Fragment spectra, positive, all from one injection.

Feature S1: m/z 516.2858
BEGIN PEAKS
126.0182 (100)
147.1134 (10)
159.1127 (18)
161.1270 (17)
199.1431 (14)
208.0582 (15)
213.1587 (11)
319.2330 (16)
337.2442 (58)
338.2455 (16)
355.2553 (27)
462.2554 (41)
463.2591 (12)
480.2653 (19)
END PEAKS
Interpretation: Best ion formula, uncertain: C26H44NO7S+. The selected precursor is its M+2 isotope peak. Eluted at 4.1 min.

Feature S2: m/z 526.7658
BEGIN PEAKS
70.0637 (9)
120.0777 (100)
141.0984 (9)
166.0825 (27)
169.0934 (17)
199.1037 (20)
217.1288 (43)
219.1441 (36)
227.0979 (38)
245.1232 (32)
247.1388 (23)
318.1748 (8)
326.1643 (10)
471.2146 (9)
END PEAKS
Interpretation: Low-mass fragments fit 70.0637 C4H8N+. Eluted at 4.5 min.

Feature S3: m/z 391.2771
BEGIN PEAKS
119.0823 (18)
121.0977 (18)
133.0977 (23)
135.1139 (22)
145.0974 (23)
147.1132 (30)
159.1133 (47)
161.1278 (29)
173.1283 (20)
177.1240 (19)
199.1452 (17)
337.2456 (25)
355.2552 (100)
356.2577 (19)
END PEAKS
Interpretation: Losses from the precursor: 2 H2O to 355.2552, 3 H2O to 337.2456. Eluted at 4.8 min.

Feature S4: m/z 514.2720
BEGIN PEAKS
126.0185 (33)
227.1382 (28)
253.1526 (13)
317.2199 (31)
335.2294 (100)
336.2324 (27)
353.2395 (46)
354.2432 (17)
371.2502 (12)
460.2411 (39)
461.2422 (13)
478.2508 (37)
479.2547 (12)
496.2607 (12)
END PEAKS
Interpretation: Candidate ion formulas, none certain: C28H40N3O4S+, score 0.15. Losses from the precursor: H2O to 496.2607, 2 H2O to 478.2508, 3 H2O to 460.2411. Low-mass fragments fit 126.0185 C5H4NO3+. Eluted at 4.1 min.

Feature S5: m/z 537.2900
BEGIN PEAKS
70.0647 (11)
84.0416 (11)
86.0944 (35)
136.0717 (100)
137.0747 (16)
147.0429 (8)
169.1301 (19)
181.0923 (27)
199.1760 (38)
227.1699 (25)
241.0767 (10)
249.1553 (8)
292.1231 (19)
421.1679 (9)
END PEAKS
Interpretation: Low-mass fragments fit 86.0944 C5H12N+, 70.0647 C4H8N+. Often a marker: 86.0944 (leucine or isoleucine immonium); isomers are possible. Eluted at 4.6 min.

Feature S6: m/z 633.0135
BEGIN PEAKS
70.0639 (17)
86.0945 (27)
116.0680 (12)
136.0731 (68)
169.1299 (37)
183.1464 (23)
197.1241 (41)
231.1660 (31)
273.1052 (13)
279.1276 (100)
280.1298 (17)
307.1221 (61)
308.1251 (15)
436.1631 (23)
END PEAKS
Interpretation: Low-mass fragments fit 86.0945 C5H12N+, 70.0639 C4H8N+. Often a marker: 86.0945 (leucine or isoleucine immonium), 70.0639 (proline immonium); isomers are possible. Eluted at 4.5 min.

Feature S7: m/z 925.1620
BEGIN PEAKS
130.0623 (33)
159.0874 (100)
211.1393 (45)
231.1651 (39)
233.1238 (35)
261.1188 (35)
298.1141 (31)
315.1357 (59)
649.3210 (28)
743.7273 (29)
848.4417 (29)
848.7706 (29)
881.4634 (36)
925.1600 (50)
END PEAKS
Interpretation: No annotation. Eluted at 4.4 min.

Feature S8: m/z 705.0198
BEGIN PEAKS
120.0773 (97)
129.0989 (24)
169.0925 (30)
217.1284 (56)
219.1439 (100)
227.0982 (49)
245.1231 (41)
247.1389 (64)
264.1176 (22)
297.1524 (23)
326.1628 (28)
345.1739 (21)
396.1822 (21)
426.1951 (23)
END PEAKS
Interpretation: No annotation. Eluted at 4.0 min.

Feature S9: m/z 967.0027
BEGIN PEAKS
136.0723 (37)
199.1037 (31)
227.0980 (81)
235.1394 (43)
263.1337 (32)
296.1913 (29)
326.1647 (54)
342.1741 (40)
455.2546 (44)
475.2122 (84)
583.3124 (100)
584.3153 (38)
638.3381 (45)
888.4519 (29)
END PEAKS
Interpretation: Unknown. Eluted at 4.7 min.

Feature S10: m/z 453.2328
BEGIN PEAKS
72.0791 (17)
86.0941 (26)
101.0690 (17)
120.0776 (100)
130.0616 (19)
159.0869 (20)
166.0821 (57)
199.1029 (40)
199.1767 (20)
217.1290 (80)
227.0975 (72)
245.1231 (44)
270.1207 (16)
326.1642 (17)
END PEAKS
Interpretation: Low-mass fragments fit 101.0690 C4H9N2O+, 72.0791 C4H10N+. Eluted at 4.1 min.

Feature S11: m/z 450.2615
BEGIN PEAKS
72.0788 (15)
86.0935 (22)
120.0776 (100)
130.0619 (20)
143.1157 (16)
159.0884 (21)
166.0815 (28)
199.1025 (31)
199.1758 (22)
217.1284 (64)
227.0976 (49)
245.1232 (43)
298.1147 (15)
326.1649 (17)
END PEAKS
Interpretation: Low-mass fragments fit 72.0788 C4H10N+. Eluted at 4.1 min.

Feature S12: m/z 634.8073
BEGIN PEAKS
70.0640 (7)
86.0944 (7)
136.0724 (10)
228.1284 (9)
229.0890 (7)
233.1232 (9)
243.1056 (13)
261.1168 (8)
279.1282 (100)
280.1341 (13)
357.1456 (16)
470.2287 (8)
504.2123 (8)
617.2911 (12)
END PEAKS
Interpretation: Low-mass fragments fit 86.0944 C5H12N+, 70.0640 C4H8N+. Eluted at 3.9 min.

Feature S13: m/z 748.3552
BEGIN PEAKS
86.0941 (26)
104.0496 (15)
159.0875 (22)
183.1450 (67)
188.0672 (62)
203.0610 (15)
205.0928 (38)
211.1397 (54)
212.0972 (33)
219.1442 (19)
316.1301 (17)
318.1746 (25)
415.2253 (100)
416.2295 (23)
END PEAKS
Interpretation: Low-mass fragments fit 104.0496 C7H6N+. Eluted at 3.9 min.

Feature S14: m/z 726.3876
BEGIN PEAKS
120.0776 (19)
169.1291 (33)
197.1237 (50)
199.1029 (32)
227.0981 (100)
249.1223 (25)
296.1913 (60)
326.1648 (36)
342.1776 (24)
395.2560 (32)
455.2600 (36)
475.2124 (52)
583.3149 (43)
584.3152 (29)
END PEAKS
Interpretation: Unknown. Eluted at 4.5 min.

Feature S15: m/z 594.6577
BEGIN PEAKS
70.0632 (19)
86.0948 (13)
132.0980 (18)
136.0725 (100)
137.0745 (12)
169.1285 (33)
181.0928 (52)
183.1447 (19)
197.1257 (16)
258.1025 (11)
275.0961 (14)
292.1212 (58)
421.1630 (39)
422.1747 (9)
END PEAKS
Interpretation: Low-mass fragments fit 86.0948 C5H12N+, 70.0632 C4H8N+. Often a marker: 70.0632 (proline immonium); isomers are possible. Eluted at 4.3 min.

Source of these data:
Source: Mus musculus
Mass spectrometer: impact
Study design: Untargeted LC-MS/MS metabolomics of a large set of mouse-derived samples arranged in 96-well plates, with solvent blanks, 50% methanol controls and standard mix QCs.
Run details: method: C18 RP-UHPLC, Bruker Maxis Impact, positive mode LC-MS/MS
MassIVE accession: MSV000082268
